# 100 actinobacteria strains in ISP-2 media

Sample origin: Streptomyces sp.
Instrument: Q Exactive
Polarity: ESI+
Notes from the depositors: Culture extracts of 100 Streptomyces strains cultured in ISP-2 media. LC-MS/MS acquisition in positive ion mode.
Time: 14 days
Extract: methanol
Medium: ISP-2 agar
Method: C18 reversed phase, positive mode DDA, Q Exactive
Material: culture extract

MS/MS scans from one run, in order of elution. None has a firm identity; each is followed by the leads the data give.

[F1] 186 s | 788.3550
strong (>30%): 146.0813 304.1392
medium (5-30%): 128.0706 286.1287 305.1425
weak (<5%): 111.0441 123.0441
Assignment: Small ions: 146.0813 C6H12NO3+, 128.0706 C6H10NO2+.

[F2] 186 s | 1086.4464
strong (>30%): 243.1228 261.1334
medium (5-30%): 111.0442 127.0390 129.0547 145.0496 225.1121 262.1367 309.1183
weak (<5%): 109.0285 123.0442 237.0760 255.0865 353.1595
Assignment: Small ions: 129.0547 C6H9O3+, 127.0390 C6H7O3+, 111.0442 C6H7O2+.

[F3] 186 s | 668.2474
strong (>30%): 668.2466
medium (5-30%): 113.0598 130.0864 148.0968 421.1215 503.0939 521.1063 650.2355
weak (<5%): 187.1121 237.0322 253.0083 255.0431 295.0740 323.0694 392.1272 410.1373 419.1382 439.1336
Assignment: Losses from the precursor: H2O to 650.2355. Small ions: 148.0968 C6H14NO3+, 130.0864 C6H12NO2+, 113.0598 C6H9O2+.

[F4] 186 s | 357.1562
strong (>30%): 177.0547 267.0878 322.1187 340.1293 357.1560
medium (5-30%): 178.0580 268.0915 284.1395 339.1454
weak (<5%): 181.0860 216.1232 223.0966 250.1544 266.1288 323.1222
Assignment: Likely formula C18H20N4O4 ([M+H]+, ion C18H21N4O4+).
Peaks:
  357.1560 C18H21N4O4+ (precursor)
  340.1293 C18H18N3O4+
  339.1454 C18H19N4O3+
  322.1187 C18H16N3O3+
  284.1395 C16H18N3O2+
  267.0878 C14H11N4O2+
  177.0547 C10H9O3+

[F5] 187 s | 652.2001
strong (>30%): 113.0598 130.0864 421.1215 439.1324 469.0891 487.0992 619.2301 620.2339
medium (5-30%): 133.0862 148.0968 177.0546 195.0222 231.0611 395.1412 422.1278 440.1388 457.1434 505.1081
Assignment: Small ions: 148.0968 C6H14NO3+, 133.0862 C6H13O3+, 130.0864 C6H12NO2+, 113.0598 C6H9O2+.

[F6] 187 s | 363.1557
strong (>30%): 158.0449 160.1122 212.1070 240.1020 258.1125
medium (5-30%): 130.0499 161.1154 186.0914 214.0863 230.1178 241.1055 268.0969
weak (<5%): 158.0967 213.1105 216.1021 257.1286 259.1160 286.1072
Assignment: Small ions: 160.1122 C11H14N+, 130.0499 C5H8NO3+.

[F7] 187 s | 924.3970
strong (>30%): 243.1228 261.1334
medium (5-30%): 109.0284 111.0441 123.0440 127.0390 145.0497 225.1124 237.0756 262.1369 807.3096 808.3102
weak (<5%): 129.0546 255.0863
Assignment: Small ions: 127.0390 C6H7O3+, 109.0284 C6H5O2+.

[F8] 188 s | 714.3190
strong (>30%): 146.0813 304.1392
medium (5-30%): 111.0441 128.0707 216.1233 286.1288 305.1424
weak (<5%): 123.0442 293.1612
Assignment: Small ions: 146.0813 C6H12NO3+, 128.0707 C6H10NO2+, 111.0441 C6H7O2+.
